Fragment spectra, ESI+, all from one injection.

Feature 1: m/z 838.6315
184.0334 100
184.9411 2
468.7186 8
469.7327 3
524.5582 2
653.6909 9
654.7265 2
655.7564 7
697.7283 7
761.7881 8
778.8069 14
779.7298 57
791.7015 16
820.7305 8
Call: Best ion formula, uncertain: C48H89NO8P+. RT = 63.0 min

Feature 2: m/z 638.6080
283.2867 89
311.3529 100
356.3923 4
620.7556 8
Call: Best ion formula, uncertain: C40H80NO4+. This scan alone may not settle the call. RT = 63.2 min

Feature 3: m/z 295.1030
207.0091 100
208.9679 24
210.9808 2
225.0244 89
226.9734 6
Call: Best ion formula, uncertain: C12H23O4S2+. Some main peaks are unassigned, so the spectrum may be mixed. RT = 65.4 min

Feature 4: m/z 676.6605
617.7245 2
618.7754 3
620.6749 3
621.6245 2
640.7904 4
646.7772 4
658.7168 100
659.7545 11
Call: Ion formula C44H86NO3+; adduct and structure open. This scan alone may not settle the call. Some main peaks are unassigned, so the spectrum may be mixed. RT = 66.1 min

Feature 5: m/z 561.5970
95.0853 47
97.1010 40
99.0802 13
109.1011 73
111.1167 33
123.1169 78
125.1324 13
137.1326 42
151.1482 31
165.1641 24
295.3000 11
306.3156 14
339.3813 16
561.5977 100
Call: Best ion formula, uncertain: C39H77O+. Estimated probability 0.57. RT = 68.0 min.
Peaks:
- m/z 95.0853 C7H11+
- m/z 97.1010 C7H13+
- m/z 99.0802 C6H11O+
- m/z 109.1011 C8H13+
- m/z 111.1167 C8H15+
- m/z 123.1169 C9H15+
- m/z 125.1324 C9H17+
- m/z 137.1326 C10H17+
- m/z 151.1482 C11H19+
- m/z 165.1641 C12H21+
- m/z 295.3000 C20H39O+
- m/z 561.5977 precursor
Chance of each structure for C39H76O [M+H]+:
- nonatriacont-30-en-2-one, CCCCCCCCC=CCCCCCCCCCCCCCCCCCCCCCCCCCCCC(C)=O, p=0.35
- none of these, p=0.65

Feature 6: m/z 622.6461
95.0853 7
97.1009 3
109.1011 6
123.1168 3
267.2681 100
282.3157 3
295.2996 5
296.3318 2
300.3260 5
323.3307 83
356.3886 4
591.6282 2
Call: Best ion formula, uncertain: C41H84NO2+. Estimated probability 0.86. RT = 69.2 min.
Peaks:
- m/z 95.0853 C7H11+
- m/z 109.1011 C8H13+
- m/z 267.2681 C18H35O+
- m/z 295.2996 C20H39O+
- m/z 300.3260 C19H42NO+
- m/z 323.3307 C22H43O+
- m/z 356.3886 C23H50NO+

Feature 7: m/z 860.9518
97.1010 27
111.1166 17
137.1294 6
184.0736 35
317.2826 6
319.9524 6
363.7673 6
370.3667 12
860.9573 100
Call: Fragments with one fitting formula: 111.1166 C8H15+, 97.1010 C7H13+. No confident formula. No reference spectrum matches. RT = 74.2 min

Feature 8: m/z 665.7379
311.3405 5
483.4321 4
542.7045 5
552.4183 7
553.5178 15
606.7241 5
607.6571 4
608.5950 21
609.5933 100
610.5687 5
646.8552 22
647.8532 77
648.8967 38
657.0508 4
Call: Reads as inorganic or metal-containing ion. Estimated probability 0.65. RT = 79.3 min

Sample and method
Source: Homo sapiens
Mass spectrometer: LTQ Orbitrap Velos
Preparation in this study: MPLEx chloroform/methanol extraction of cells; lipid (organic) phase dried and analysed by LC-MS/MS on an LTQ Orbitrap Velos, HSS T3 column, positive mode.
Study design: Primary human lung fibroblasts were infected with recombinant MERS coronavirus (icMERS-CoV) or mock-infected, and cells were collected over a 0 to 48 h time course for lipidomics. The design compares infected with time-matched mock cells, with five replicates per condition.
Time: 12 h
Treatment: mock infection (no virus)
Method: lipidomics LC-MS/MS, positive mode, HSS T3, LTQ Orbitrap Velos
Material: primary lung fibroblasts
Title: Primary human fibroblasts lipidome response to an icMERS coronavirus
